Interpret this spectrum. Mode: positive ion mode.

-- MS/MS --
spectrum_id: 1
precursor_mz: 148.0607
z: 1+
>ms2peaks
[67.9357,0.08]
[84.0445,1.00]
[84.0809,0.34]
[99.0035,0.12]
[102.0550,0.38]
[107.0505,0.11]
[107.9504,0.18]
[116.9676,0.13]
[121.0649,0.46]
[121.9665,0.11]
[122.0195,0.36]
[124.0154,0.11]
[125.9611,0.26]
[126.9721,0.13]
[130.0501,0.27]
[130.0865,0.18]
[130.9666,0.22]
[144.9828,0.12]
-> Losses from the precursor: H2O to 130.0501, CH2O2 to 102.0550, CH2O2 + H2O to 84.0445. Fragment formulas: 130.0501 C5H8NO3+, 102.0550 C4H8NO2+, 84.0445 C4H6NO+. [M+H]+ of C5H9NO4; best candidate, uncertain: glutamic acid, NC(CCC(=O)O)C(=O)O. Much of the strong signal is not assigned to this ion. Observed at 1.0 min.

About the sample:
Organism or sample type: Mus musculus
MS platform: Q-Exactive
Preparation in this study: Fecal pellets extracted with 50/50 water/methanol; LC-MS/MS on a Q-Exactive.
Sample metadata: medium: high-fat diet; dose: 8 weeks; latitude and longitude as deposited: 32.84 N, 117.26 W; extract: 50/50 water/methanol; genotype: LDLR knockout; time: collection 2; cage: 1; treatment: intermittent hypoxia (IHH); material: feces; setting: In chamber
Study: Mouse Fecal Metabolites
